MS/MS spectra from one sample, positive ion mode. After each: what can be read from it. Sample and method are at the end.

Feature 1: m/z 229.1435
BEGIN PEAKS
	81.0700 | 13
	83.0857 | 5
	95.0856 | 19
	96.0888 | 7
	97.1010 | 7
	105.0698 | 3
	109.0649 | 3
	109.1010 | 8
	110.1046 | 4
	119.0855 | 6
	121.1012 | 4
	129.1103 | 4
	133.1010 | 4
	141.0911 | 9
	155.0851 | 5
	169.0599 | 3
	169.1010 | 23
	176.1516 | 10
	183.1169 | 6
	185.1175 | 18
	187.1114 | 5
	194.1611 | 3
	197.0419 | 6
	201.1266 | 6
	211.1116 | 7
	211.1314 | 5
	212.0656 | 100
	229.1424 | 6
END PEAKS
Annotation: Tentative composition C12H21O4+. Retention time: 8.5 min.

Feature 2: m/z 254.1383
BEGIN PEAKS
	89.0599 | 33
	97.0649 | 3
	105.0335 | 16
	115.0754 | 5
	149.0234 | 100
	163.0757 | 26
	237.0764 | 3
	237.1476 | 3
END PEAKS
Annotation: Composition C13H20NO4+; not identified further. A better scan would help confirm this. Much of the strong signal is not assigned to this ion. Retention time: 7.9 min.

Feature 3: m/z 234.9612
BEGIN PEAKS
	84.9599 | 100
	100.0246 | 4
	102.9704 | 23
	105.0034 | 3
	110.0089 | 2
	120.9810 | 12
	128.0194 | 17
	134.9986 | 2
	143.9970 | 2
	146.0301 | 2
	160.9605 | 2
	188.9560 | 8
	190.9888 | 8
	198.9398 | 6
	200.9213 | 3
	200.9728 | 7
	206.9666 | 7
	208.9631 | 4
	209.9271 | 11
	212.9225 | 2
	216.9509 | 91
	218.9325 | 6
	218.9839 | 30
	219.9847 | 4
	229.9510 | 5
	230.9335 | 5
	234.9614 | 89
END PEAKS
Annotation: Reads as inorganic or metal-containing ion. Confidence 0.80. Retention time: 0.6 min.

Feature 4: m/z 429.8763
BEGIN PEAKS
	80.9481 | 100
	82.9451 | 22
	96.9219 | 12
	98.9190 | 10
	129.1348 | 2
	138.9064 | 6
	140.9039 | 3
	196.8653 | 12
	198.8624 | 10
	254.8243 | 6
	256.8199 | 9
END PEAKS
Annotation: Reads as inorganic or metal-containing ion. Confidence 0.80. Retention time: 0.6 min.

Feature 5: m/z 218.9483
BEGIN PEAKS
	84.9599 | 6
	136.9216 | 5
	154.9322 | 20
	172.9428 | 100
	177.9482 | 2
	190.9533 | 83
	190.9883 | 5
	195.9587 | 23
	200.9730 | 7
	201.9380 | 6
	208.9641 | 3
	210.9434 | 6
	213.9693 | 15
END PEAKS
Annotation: Reads as inorganic or metal-containing ion. Confidence 0.80. Retention time: 0.6 min.

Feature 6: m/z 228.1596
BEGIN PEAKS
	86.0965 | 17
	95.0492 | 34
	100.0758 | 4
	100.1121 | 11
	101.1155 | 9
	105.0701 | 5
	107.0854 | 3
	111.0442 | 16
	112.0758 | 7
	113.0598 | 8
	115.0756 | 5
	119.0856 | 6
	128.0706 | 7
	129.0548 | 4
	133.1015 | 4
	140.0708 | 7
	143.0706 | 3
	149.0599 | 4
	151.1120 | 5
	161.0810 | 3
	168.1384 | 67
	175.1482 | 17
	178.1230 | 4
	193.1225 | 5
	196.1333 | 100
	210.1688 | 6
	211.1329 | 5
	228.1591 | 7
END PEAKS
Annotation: C12H22NO3+; most likely C12H21NO3 as [M+H]+. No structure assigned. Confidence 0.73. Retention time: 6.5 min.
Peak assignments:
86.0965: C5H12N+ (loss of C7H10O3)
95.0492: C6H7O+ (loss of C6H15NO2)
100.1121: C6H14N+ (loss of C6H8O3)
105.0701: C8H9+ (loss of C4H13NO3)
111.0442: C6H7O2+ (loss of C6H15NO)
112.0758: C6H10NO+ (loss of C6H12O2)
113.0598: C6H9O2+ (loss of C6H13NO)
115.0756: C6H11O2+ (loss of C6H11NO)
119.0856: C9H11+ (loss of C3H11NO3)
128.0706: C6H10NO2+ (loss of C6H12O)
129.0548: C6H9O3+ (loss of C6H13N)
133.1015: C10H13+ (loss of C2H9NO3)
140.0708: C7H10NO2+ (loss of C5H12O)
151.1120: C10H15O+ (loss of C2H7NO2)
168.1384: C10H18NO+ (loss of C2H4O2)
193.1225: C12H17O2+ (loss of H2O + NH3)
196.1333: C11H18NO2+ (loss of CH4O)
211.1329: C12H19O3+ (loss of NH3)
228.1591: C12H22NO3+ precursor

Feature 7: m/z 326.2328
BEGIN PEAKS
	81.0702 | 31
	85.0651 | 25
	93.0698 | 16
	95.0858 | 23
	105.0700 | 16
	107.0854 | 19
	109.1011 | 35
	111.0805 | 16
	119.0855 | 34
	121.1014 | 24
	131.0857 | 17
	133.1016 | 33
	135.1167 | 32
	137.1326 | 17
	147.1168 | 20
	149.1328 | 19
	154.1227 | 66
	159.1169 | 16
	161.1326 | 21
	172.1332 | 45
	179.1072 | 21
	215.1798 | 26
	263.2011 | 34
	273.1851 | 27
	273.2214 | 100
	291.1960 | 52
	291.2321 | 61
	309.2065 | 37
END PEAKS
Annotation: Tentative composition C18H32NO4+. Confidence 0.81. Retention time: 10.0 min.
Peak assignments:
81.0702: C6H9+
85.0651: C5H9O+
93.0698: C7H9+
95.0858: C7H11+
105.0700: C8H9+
107.0854: C8H11+
109.1011: C8H13+
111.0805: C7H11O+
119.0855: C9H11+
121.1014: C9H13+
131.0857: C10H11+ (loss of C8H21NO4)
133.1016: C10H13+ (loss of C8H19NO4)
135.1167: C10H15+ (loss of C8H17NO4)
137.1326: C10H17+ (loss of C8H15NO4)
147.1168: C11H15+ (loss of C7H17NO4)
149.1328: C11H17+ (loss of C7H15NO4)
154.1227: C9H16NO+ (loss of C9H16O3)
159.1169: C12H15+ (loss of C6H17NO4)
161.1326: C12H17+ (loss of C6H15NO4)
172.1332: C9H18NO2+ (loss of C9H14O2)
179.1072: C11H15O2+ (loss of C7H17NO2)
215.1798: C16H23+ (loss of C2H9NO4)
263.2011: C17H27O2+ (loss of CH5NO2)
273.1851: C18H25O2+ (loss of 2 H2O + NH3)
291.1960: C18H27O3+ (loss of H2O + NH3)
309.2065: C18H29O4+ (loss of NH3)

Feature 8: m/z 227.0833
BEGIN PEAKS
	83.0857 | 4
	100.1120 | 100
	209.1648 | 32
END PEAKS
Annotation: Tentative composition C13H16KO+. Another ion of the same compound would help confirm this. Much of the strong signal is not assigned to this ion. Retention time: 3.0 min.

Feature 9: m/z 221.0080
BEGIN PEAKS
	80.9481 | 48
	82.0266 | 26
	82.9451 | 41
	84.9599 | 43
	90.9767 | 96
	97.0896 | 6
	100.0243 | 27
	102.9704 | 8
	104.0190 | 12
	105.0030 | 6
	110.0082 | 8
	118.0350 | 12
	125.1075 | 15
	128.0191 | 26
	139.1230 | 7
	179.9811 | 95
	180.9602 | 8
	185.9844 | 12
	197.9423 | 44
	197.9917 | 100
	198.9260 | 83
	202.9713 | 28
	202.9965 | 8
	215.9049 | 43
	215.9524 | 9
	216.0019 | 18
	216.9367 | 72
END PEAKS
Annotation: Reads as inorganic or metal-containing ion. Confidence 0.65. Retention time: 0.6 min.

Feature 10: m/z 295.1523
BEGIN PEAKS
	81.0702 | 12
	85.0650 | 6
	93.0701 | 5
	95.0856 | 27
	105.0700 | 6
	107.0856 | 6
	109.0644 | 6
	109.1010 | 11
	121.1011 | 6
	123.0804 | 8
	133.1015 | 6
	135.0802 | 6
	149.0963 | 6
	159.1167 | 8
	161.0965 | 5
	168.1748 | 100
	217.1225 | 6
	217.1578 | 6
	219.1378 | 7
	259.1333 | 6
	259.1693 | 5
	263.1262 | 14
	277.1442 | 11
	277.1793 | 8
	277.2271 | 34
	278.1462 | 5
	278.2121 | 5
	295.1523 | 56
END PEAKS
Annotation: Tentative composition C14H24NaO5+. Another ion of the same compound would help confirm this. Retention time: 6.7 min.

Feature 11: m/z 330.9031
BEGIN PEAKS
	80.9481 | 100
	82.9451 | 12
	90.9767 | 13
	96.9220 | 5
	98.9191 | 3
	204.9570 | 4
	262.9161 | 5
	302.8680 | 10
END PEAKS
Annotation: Reads as inorganic or metal-containing ion. Confidence 0.80. Retention time: 0.9 min.

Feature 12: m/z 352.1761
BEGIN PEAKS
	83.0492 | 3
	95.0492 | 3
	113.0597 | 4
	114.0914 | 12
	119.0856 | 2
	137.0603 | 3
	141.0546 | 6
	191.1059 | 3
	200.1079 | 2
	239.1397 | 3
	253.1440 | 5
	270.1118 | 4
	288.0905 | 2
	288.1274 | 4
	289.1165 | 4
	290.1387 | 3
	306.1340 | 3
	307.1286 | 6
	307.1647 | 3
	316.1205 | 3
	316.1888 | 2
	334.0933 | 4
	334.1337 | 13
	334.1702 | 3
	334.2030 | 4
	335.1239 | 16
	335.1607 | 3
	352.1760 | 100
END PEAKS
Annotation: Precursor loses C2H6O to 306.1340. Fragments with one fitting formula: 141.0546 C7H9O3+, 137.0603 C8H9O2+, 119.0856 C9H11+, 114.0914 C6H12NO+, 113.0597 C6H9O2+, 95.0492 C6H7O+, 83.0492 C5H7O+. Formula: undetermined. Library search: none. Retention time: 2.7 min.

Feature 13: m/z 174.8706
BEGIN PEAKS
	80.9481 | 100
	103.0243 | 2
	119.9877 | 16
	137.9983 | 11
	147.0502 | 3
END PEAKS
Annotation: Reads as inorganic or metal-containing ion. Confidence 0.80. Retention time: 0.7 min.

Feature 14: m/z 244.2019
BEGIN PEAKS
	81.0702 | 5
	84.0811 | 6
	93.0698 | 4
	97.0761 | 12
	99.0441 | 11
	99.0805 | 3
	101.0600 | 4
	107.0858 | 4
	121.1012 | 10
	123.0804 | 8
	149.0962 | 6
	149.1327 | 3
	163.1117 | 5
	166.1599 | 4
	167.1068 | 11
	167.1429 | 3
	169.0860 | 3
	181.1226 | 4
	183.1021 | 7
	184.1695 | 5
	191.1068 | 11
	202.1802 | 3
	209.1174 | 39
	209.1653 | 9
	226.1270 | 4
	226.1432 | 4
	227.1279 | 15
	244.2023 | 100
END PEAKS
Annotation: C12H26N3O2+; most likely C12H25N3O2 as [M+H]+. No structure assigned. Retention time: 5.3 min.

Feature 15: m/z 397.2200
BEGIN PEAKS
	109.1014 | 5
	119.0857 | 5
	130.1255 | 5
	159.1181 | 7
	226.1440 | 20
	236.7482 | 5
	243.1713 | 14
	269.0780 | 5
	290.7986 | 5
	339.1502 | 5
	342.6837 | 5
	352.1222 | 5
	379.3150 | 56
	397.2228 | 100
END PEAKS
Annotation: Fragments with one fitting formula: 119.0857 C9H11+, 109.1014 C8H13+. Formula: undetermined. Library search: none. Retention time: 9.3 min.

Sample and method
Source given for the study: environmental samples
Mass spectrometer: Q Exactive
Study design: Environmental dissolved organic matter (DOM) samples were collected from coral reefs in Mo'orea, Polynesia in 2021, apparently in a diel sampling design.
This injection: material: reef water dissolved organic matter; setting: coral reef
Title: Moorea2021 Diel PearlJam Recharge
